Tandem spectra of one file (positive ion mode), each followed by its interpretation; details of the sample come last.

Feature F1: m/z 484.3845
85.1000[86] "C6H13+"
89.0597[418] "C4H9O2+"
116.0657[31]
133.0861[328] "C6H13O3+"
134.0887[33]
177.1098[172]
187.1515[52]
221.1377[89] "C10H21O5+"
229.2175[146]
265.1617[52]
273.2392[108]
327.1528[30]
327.2012[373] "C14H31O8+ (C10H23N lost)"
329.2138[43]
340.2978[35]
446.2834[42]
463.3075[34]
467.3561[999] "C24H51O8+ (NH3 lost)"
468.2932[43]
468.3643[149]
481.2906[57]
484.3816[561] "C24H54NO8+ (precursor)"
Result: Tentatively CCCCCCCCCCOCCOCCOCCOCCOCCOCCOCCO or a related isomer (C24H50O8, [M+NH4]+). Class: Organooxygen compounds. (p = 0.56). Retention 355 s.
Possible structures for C24H50O8 [M+NH4]+ (probability): CCCCCCCCCCOCCOCCOCCOCCOCCOCCOCCO (56%) | CC(C)CCCCCCCOCCOCCOCCOCCOCCOCCOCCO (6%) | something else (38%)

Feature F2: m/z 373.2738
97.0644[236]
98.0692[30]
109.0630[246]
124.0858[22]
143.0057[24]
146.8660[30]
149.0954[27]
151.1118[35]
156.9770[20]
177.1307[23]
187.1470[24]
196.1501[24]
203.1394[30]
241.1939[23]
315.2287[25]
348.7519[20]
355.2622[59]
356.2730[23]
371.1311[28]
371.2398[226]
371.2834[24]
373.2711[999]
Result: The ion is C24H37O3+. Retention 355 s.

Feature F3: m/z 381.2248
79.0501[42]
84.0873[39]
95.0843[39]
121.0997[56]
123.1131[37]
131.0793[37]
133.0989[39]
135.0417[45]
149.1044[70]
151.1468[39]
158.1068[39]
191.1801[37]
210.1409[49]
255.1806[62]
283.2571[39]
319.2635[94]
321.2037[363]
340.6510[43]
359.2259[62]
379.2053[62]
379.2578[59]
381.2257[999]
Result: Ion formula probably C19H34NaO6+. This scan alone may not settle the call. Retention 365 s.

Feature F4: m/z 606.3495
89.0582[146]
131.0852[275] "C10H11+"
147.1152[509]
159.1160[163] "C12H15+"
160.1227[159]
164.1032[130]
173.1315[326] "C13H17+"
229.1938[527] "C17H25+"
247.2061[149] "C17H27O+"
289.2185[379]
349.2396[275]
409.2552[149] "C23H37O6+ (C6H15NO6 lost)"
431.2360[212]
469.2782[478] "C25H41O8+ (C4H11NO4 lost)"
529.2975[999] "C27H45O10+ (C2H7NO2 lost)"
530.3042[177] "C27H46O10+•"
549.3072[161]
551.2824[134]
556.3497[159]
603.4102[737]
604.4177[403]
606.3412[256] "C29H52NO12+ (precursor)"
Result: Ion formula probably C29H52NO12+. This scan alone may not settle the call. (p = 0.78). Retention 358 s.

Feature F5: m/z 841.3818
89.0574[61]
131.0857[47] "C10H11+"
147.1149[48]
171.1211[52] "C5H16N4NaO+"
183.1143[72]
280.2132[51] "C14H26N5O+"
421.2301[50]
501.3586[44]
541.2967[52]
661.3082[53]
719.3654[64]
721.3455[93]
722.3459[59]
723.3542[52]
775.4445[48]
779.3809[78] "C40H52N8NaO7+ (CH2O3 lost)"
781.3609[299] "C39H50N8NaO8+ (C2H4O2 lost)"
782.3677[169]
783.3668[52]
838.4401[52]
839.4003[299]
841.3867[999] "C41H54N8NaO10+ (precursor)"
Result: Ion formula probably C41H54N8NaO10+. This scan alone may not settle the call. (p = 0.69). Retention 362 s.

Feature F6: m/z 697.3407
89.0577[46]
133.0866[42] "C6H13O3+"
157.0983[29]
159.1148[26]
177.1111[71] "C8H17O4+"
199.1504[25]
213.1646[37] "C16H21+"
255.2123[42]
256.2125[27]
397.2342[52] "C23H34NaO4+"
457.2535[34] "C25H38NaO6+"
515.3031[23] "C23H47O12+ (C10H7NaO2 lost)"
517.2759[83] "C27H42NaO8+ (C6H12O6 lost)"
577.2974[88]
635.3439[31]
637.3233[147] "C33H49O12+ (H5NaO2 lost)"
638.3229[46] "C31H51NaO12+•"
694.7788[43]
695.1154[30]
695.3596[150]
695.4493[39]
697.3416[999] "C33H54NaO14+ (precursor)"
Result: Ion formula probably C33H54NaO14+. This scan alone may not settle the call. (p = 0.81). Retention 365 s.

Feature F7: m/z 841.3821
133.0821[66]
147.1161[56] "C11H15+"
169.1027[54]
279.2086[133]
339.2332[63]
340.2313[68]
385.1858[63]
459.2435[93]
479.2601[48]
502.3031[56]
601.2926[89]
603.3018[54]
661.3174[87]
719.3789[59]
721.3455[81]
759.5437[114]
779.3875[77] "C40H52N8NaO7+ (CH2O3 lost)"
780.3761[69]
781.3726[186] "C40H52N7NaO8+•"
782.3720[73]
839.4251[613]
841.3848[999] "C41H54N8NaO10+ (precursor)"
Result: Ion formula probably C41H54N8NaO10+. This scan alone may not settle the call. (p = 0.76). Retention 360 s.

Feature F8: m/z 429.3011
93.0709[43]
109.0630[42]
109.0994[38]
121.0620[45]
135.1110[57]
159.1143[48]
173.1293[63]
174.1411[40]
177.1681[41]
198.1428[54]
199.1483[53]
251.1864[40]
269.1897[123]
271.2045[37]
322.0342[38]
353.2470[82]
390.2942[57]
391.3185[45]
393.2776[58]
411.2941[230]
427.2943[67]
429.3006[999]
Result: Ion formula probably C27H41O4+. Retention 361 s.

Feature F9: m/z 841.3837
115.0502[41] "C4H7N2O2+"
133.0833[37]
147.1158[65] "C11H15+"
195.1133[42]
225.1614[47]
279.2116[96]
280.2151[45]
339.2286[58]
397.2870[43]
481.2542[58]
539.3074[57]
541.2764[80]
601.2932[49]
661.3281[53]
721.3539[45]
722.3447[49]
761.3766[44]
781.3613[134] "C39H50N8NaO8+ (C2H4O2 lost)"
782.3602[154] "C40H51N6NaO9+•"
839.3306[37]
839.4265[300]
841.3835[999] "C41H54N8NaO10+ (precursor)"
Result: Ion formula probably C41H54N8NaO10+. This scan alone may not settle the call. (p = 0.78). Retention 361 s.

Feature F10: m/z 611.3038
87.0433[21] "C4H7O2+"
89.0581[20]
121.1002[17] "C9H13+"
133.0853[45] "C6H13O3+"
135.1178[19]
173.1317[36] "C13H17+"
187.1472[21] "C14H19+"
229.1953[78] "C17H25+"
230.1930[32]
371.2117[23]
429.2623[33]
431.2389[73] "C23H36NaO6+ (C6H12O6 lost)"
432.2382[32]
491.2619[147]
492.2671[35]
549.3141[35]
550.3116[20]
551.2839[244]
552.2812[81]
607.3679[17]
609.3279[240]
611.3032[999] "C29H48NaO12+ (precursor)"
Result: Ion formula probably C29H48NaO12+. This scan alone may not settle the call. (p = 0.88). Retention 358 s.

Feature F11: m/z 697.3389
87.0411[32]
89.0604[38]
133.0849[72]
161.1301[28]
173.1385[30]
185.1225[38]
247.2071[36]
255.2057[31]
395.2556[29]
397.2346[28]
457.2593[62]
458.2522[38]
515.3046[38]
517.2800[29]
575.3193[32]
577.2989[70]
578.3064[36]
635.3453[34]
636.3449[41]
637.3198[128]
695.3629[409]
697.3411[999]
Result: Ion formula probably C33H54NaO14+. This scan alone may not settle the call. Retention 363 s.

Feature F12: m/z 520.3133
89.0605[112] "C4H9O2+"
119.0831[148]
133.0984[115]
147.1172[191] "C11H15+"
155.1022[130]
161.1304[103]
184.0724[218] "C9H12O4+•"
203.1799[999] "C15H23+"
204.1815[179]
221.1889[110] "C15H25O+"
263.2077[85]
323.2206[70] "C19H31O4+ (C6H15NO6 lost)"
373.2226[70] "C19H33O7+ (C6H13NO3 lost)"
381.2697[79]
383.2426[272] "C21H35O6+ (C4H11NO4 lost)"
443.2204[82]
443.2651[347] "C23H39O8+ (C2H7NO2 lost)"
444.2625[154]
449.1515[115]
463.2660[95]
474.1819[73]
517.3520[138]
Result: The ion is C25H46NO10+. This scan alone may not settle the call. (p = 0.92). Retention 364 s.

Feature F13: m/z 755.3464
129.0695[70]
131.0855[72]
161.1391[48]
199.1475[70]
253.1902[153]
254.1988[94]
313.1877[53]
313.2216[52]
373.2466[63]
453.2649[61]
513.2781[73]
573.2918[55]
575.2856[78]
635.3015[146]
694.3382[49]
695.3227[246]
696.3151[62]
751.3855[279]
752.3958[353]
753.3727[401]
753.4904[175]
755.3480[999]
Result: Mass differences fit C2H4O2 to 695.3227. By mass alone: 161.1391 C6H17N4O+, 131.0855 C10H11+, 129.0695 C10H9+. Retention 356 s.

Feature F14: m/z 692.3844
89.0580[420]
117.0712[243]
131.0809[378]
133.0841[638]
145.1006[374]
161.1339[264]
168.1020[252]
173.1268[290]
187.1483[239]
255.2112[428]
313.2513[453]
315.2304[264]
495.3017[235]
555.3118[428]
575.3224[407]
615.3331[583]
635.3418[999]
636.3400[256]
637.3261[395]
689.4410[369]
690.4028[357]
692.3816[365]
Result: Ion formula probably C33H58NO14+. This scan alone may not settle the call. Retention 364 s.

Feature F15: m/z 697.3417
87.0428[37] "C4H7O2+"
89.0579[31]
133.0841[37]
145.1009[29] "C11H13+"
173.1333[23]
177.1116[27] "C8H17O4+"
255.2108[38] "C19H27+"
385.1782[31]
395.2519[37]
397.2343[34] "C23H34NaO4+"
457.2553[58] "C25H38NaO6+"
515.2942[36] "C28H44NaO7+ (C5H10O7 lost)"
517.2770[54] "C27H42NaO8+ (C6H12O6 lost)"
577.2889[51]
635.3419[45] "C32H52NaO11+ (CH2O3 lost)"
637.3187[179] "C31H50NaO12+ (C2H4O2 lost)"
638.3191[51]
639.3317[23] "C31H52NaO12+ (C2H2O2 lost)"
694.7791[34]
695.1030[45]
695.3635[226]
697.3398[999] "C33H54NaO14+ (precursor)"
Result: Ion formula probably C33H54NaO14+. This scan alone may not settle the call. (p = 0.81). Retention 364 s.

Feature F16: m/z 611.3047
89.0593[24] "C4H9O2+"
121.0996[29]
133.0840[40]
133.1035[17]
147.1166[25] "C11H15+"
173.1323[25] "C13H17+"
177.1103[22]
229.1947[49] "C17H25+"
289.2158[18] "C19H29O2+"
371.2211[33]
371.2517[24]
431.2399[111] "C23H36NaO6+ (C6H12O6 lost)"
432.2453[37]
489.2833[18]
491.2632[98]
492.2630[35]
551.2809[237] "C27H44NaO10+ (C2H4O2 lost)"
552.2875[67] "C27H45NaO10+•"
591.3602[18]
608.3156[17]
609.3257[200]
611.3044[999] "C29H48NaO12+ (precursor)"
Result: Ion formula probably C29H48NaO12+. This scan alone may not settle the call. (p = 0.78). Retention 359 s.

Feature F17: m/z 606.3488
89.0586[280] "C4H9O2+"
95.0819[198]
121.0983[206]
131.0852[263] "C10H11+"
133.0873[208]
149.1318[174] "C11H17+"
159.1132[169]
173.1322[340] "C13H17+"
229.1944[630] "C17H25+"
247.2094[171]
289.2133[565]
349.2336[265]
431.2370[283]
469.2767[617] "C25H41O8+ (C4H11NO4 lost)"
470.2763[213] "C24H40NO8+ (C5H12O4 lost)"
527.3240[325]
529.3071[999]
530.3077[342]
554.8839[188]
603.4015[657]
604.4062[292]
606.3428[228] "C29H52NO12+ (precursor)"
Result: Ion formula probably C29H52NO12+. This scan alone may not settle the call. (p = 0.80). Retention 358 s.

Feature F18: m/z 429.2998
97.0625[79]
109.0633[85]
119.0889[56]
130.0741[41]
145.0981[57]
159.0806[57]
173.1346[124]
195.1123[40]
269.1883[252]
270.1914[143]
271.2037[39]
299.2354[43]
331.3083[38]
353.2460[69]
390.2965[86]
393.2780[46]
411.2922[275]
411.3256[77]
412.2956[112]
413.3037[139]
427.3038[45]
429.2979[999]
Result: The ion is C27H41O4+. Retention 362 s.

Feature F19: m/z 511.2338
133.0846[44]
144.0778[37]
157.1199[33]
175.0927[31]
241.1378[34]
377.1790[64] "C27H23NO+•"
377.7093[32]
378.1783[54] "C22H24N3O3+ (C8H7NO lost)"
379.1906[82] "C25H23N4+ (C5H8O4 lost)"
380.1993[45] "C27H26NO+ (C3H5N3O3 lost)"
392.1797[37]
393.2067[172]
394.2127[33]
407.2287[56]
433.1913[33] "C29H25N2O2+ (CH6N2O2 lost)"
437.1902[65]
438.2093[51]
439.2116[39] "C27H27N4O2+ (C3H4O2 lost)"
451.2108[70] "C28H27N4O2+ (C2H4O2 lost)"
452.2164[139]
453.2042[35]
511.2323[999] "C30H31N4O4+ (precursor)"
Result: Ion formula probably C30H31N4O4+. (p = 0.58). Retention 363 s.
Possible structures for C30H30N4O4 [M+H]+ (probability): CC1=C(CCC(=O)O)c2cc3nc(cc4[nH]c(cc4C)cc4[nH]c(cc1n2)cc4C)C(C)=C3CCC(=O)O (38%) | CC1=Cc2cc3[nH]c(cc4[nH]c(cc5nc(cc1n2)C=C5C)c(C)c4CCC(=O)O)c(CCC(=O)O)c3C (5%) | something else (57%)

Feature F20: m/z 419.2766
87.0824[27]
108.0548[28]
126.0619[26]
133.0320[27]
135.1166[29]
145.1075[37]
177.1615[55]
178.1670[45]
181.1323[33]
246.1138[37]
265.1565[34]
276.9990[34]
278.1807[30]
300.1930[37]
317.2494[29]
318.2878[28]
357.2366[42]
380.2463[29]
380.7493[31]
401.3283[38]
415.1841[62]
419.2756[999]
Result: Ion formula probably C25H39O5+. This scan alone may not settle the call. Retention 359 s.

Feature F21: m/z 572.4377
85.1002[61] "C6H13+"
87.0432[49] "C4H7O2+"
89.0584[333]
131.0682[36]
133.0859[270] "C6H13O3+"
161.1202[42] "C11H15N+•"
177.1093[124]
221.1396[70] "C13H19NO2+•"
271.2005[72]
273.2432[117] "C16H33O3+"
415.2538[116] "C18H39O10+ (C10H23N lost)"
416.2546[49]
439.2614[33]
441.1069[32]
505.2014[36]
511.3553[33]
534.3267[53]
555.4075[408] "C28H59O10+ (NH3 lost)"
556.4048[67] "C27H58NO10+ (CH4 lost)"
557.4122[41]
569.4136[31]
572.4360[999] "C28H62NO10+ (precursor)"
Result: Ion formula probably C28H62NO10+. (p = 0.63). Retention 355 s.
Possible structures for C28H58O10 [M+NH4]+ (probability): CCCCCCCCCCOCCOCCOCCOCCOCCOCCOCCOCCOCCO (20%) | OCCOCCOCCOCCOCCCCCCCCCCCCOCCOCCOCCOCCO (3%) | something else (77%)

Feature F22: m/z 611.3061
89.0602[81] "C4H9O2+"
118.0719[38]
121.1018[66] "C9H13+"
133.0848[55] "C6H13O3+"
133.1019[84] "C10H13+"
159.1166[33] "C12H15+"
173.1341[60]
229.1900[50]
265.1623[35] "C12H25O6+"
371.2179[74] "C21H32NaO4+"
429.2590[59] "C24H38NaO5+ (C5H10O7 lost)"
431.2367[81] "C23H36NaO6+ (C6H12O6 lost)"
432.2511[57]
489.2821[100]
491.2650[81] "C27H39O8+ (C2H9NaO4 lost)"
492.2588[53]
549.3040[62] "C28H46NaO9+ (CH2O3 lost)"
550.3012[44]
551.2838[226]
552.2922[57]
609.3236[354]
611.3047[999] "C29H48NaO12+ (precursor)"
Result: Ion formula probably C29H48NaO12+. This scan alone may not settle the call. (p = 0.81). Retention 356 s.

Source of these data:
Sample origin: Homo sapiens
Acquired on: maXis
Study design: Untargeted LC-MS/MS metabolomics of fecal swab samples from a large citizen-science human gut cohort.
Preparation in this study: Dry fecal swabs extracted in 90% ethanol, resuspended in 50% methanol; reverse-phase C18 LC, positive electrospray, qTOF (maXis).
This injection: material: feces; clinical group: healthy; extract: 90% ethanol, resuspended in 50% methanol
Project: AmericanGut3K dataset
Repository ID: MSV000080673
